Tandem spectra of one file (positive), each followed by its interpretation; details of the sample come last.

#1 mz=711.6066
MAJOR (> 30 %):
711.6060 [C48H80NaO2+ precursor]
MODERATE (5–30 %):
303.2299 [C18H32NaO2+]
MINOR (≤ 5 %):
301.2142 [C18H30NaO2+],203.1791 [C15H23+],177.8930,149.1331 [C11H17+],135.1171 [C10H15+],123.1173 [C9H15+],121.1012,109.1013 [C8H13+],107.0859 [C8H11+],95.0858 [C7H11+],93.0702 [C7H9+],81.0701,79.0694,79.0638
Annotation?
Likely formula C48H80O2 ([M+Na]+, ion C48H80NaO2+). Likely class: Steroids and steroid derivatives. Another ion of the same compound would help confirm this. Elutes at 10.4 min. CE 30.

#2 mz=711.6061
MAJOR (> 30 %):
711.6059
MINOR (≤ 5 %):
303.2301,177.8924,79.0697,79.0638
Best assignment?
Composition C48H80NaO2+; not identified further. Another ion of the same compound would help confirm this. Elutes at 10.5 min. CE 30.

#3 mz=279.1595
MAJOR (> 30 %):
149.0236 [C8H5O3+]
Best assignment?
Tentatively Dibutyl phthalate, CCCCOC(=O)c1ccccc1C(=O)OCCCC or a related isomer (C16H22O4, [M+H]+). Likely class: Benzene and substituted derivatives. Elutes at 10.4 min. CE 30.
Ranked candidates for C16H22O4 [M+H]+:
- Dibutyl phthalate, CCCCOC(=O)c1ccccc1C(=O)OCCCC, p=0.48
- Diisobutyl phthalate, CC(C)COC(=O)c1ccccc1C(=O)OCC(C)C, p=0.07
- Octyl hydrogen phthalate, CCCCCCCCOC(=O)c1ccccc1C(=O)O, p=0.05
- Butyl isobutyl phthalate, CCCCOC(=O)c1ccccc1C(=O)OCC(C)C, p=0.03
- other, p=0.37

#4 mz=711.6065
MAJOR (> 30 %):
711.6060 [C48H80NaO2+ precursor]
MODERATE (5–30 %):
303.2297 [C18H32NaO2+]
MINOR (≤ 5 %):
217.8682,177.8916,149.1326 [C11H17+],135.1169 [C10H15+],121.1009,109.1014 [C8H13+],107.0858 [C8H11+],95.0858 [C7H11+],81.0699 [C6H9+],79.0696,79.0637
What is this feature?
Likely formula C48H80O2 ([M+Na]+, ion C48H80NaO2+). Likely class: Steroids and steroid derivatives. Another ion of the same compound would help confirm this. Elutes at 10.4 min. CE 30.

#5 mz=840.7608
MAJOR (> 30 %):
121.1014,109.1014 [C8H13+],95.0857 [C7H11+],81.0701 [C6H9+]
MODERATE (5–30 %):
545.5079 [C40H65+],327.3049 [C24H39+],217.1960 [C16H25+],215.1798 [C16H23+],203.1798 [C15H23+],201.1640 [C15H21+],191.1796 [C14H23+],189.1643 [C14H21+],187.1484 [C14H19+],177.1639 [C13H21+],175.1484 [C13H19+],173.1332 [C13H17+],163.1483 [C12H19+],161.1327 [C12H17+],159.1174 [C12H15+],149.1329 [C11H17+],147.1170 [C11H15+],145.1013 [C11H13+],137.1328 [C10H17+],135.1170 [C10H15+],133.1014 [C10H13+],123.1170 [C9H15+],119.0857 [C9H11+],107.0857 [C8H11+],105.0700 [C8H9+],97.1015 [C7H13+],93.0701 [C7H9+],83.0857 [C6H11+],79.0543 [C6H7+]
MINOR (≤ 5 %):
243.2108 [C18H27+],229.1959 [C17H25+],91.0542 [C7H7+]
Best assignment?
Likely formula C58H94O2 ([M+NH4]+, ion C58H98NO2+). Elutes at 10.4 min. CE 30.

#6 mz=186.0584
MAJOR (> 30 %):
186.0583 [C8H12NO2S+ precursor]
MODERATE (5–30 %):
106.0654 [C7H8N+]
MINOR (≤ 5 %):
168.0477 [C8H10NOS+],93.0575 [C6H7N+•]
Best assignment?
Tentative composition C8H12NO2S+. The call may need more than this one scan. Elutes at 10.5 min. CE 30.

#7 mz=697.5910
MAJOR (> 30 %):
697.5905 [C47H78NaO2+ precursor]
MODERATE (5–30 %):
301.2143 [C18H30NaO2+]
MINOR (≤ 5 %):
397.3843 [C29H49+],303.2295 [C18H32NaO2+],213.9170,161.1327 [C12H17+],149.1325 [C11H17+],147.1171 [C11H15+],135.1168 [C10H15+],121.1015,109.1012 [C8H13+],95.0854 [C7H11+]
What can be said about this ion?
Likely formula C47H78O2 ([M+Na]+, ion C47H78NaO2+). Likely class: Steroids and steroid derivatives. Elutes at 10.4 min. CE 30.
Ranked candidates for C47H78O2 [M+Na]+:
- CCCCCC=CCC=CCC=CCCCCC(=O)OC1CCC2(C)C(=CCC3C2CCC2(C)C(C(C)CCC(CC)C(C)C)CCC32)C1, p=0.30
- other, p=0.70

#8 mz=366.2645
MAJOR (> 30 %):
88.1122 [C5H14N+]
What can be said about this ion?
Tentative composition C21H36NO4+. Elutes at 10.5 min. CE 30.

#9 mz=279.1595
MAJOR (> 30 %):
149.0236 [C8H5O3+]
Identity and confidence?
Tentatively Dibutyl phthalate, CCCCOC(=O)c1ccccc1C(=O)OCCCC or a related isomer (C16H22O4, [M+H]+). Likely class: Benzene and substituted derivatives. Elutes at 10.4 min. CE 30.
Ranked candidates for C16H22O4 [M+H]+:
- Dibutyl phthalate, CCCCOC(=O)c1ccccc1C(=O)OCCCC, p=0.47
- Diisobutyl phthalate, CC(C)COC(=O)c1ccccc1C(=O)OCC(C)C, p=0.06
- Octyl hydrogen phthalate, CCCCCCCCOC(=O)c1ccccc1C(=O)O, p=0.05
- other, p=0.42

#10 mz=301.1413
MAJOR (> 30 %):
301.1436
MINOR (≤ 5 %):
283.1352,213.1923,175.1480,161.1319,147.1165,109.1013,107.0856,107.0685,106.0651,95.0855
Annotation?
Small ions: 109.1013 C8H13+, 107.0856 C8H11+, 106.0651 C7H8N+, 95.0855 C7H11+. Elutes at 10.4 min. CE 30.

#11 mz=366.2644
MAJOR (> 30 %):
88.1123 [C5H14N+]
Identity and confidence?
Tentative composition C21H36NO4+. Elutes at 10.4 min. CE 30.

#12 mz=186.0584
MAJOR (> 30 %):
186.0583 [C8H12NO2S+ precursor]
MODERATE (5–30 %):
106.0653 [C7H8N+]
MINOR (≤ 5 %):
168.0477 [C8H10NOS+],93.0575 [C6H7N+•]
Which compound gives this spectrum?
Tentative composition C8H12NO2S+. The call may need more than this one scan. Elutes at 10.5 min. CE 30.

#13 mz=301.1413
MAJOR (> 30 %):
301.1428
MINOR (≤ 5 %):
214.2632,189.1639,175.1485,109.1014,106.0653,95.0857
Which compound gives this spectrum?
Composition C16H22NaO4+; not identified further. A better scan would help confirm this. Elutes at 10.5 min. CE 30.

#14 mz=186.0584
MAJOR (> 30 %):
186.0583 [C8H12NO2S+ precursor]
MODERATE (5–30 %):
106.0653 [C7H8N+]
MINOR (≤ 5 %):
168.0477 [C8H10NOS+],93.0574 [C6H7N+•]
Which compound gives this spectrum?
Tentative composition C8H12NO2S+. The call may need more than this one scan. Elutes at 10.4 min. CE 30.

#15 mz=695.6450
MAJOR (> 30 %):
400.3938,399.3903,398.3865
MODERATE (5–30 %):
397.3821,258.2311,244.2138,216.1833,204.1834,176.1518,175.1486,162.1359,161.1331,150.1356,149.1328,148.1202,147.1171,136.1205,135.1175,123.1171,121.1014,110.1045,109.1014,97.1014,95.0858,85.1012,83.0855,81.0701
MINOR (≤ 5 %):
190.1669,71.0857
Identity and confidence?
Small ions: 161.1331 C12H17+, 149.1328 C11H17+, 147.1171 C11H15+, 135.1175 C10H15+, 123.1171 C9H15+, 109.1014 C8H13+, 97.1014 C7H13+, 95.0858 C7H11+, 85.1012 C6H13+, 83.0855 C6H11+, 81.0701 C6H9+. Elutes at 10.4 min. CE 30.

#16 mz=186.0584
MAJOR (> 30 %):
186.0583 [C8H12NO2S+ precursor]
MODERATE (5–30 %):
106.0653 [C7H8N+]
MINOR (≤ 5 %):
168.0480 [C8H10NOS+],93.0575 [C6H7N+•]
Identity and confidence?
Tentative composition C8H12NO2S+. The call may need more than this one scan. Elutes at 10.4 min. CE 30.

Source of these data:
Species: Arabidopsis thaliana
Instrument: Thermo Q Exactive HF hybrid Orbitrap
Sample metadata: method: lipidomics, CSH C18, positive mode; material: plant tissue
Data set: Arabidopsis Nit1 knockout metabolomics
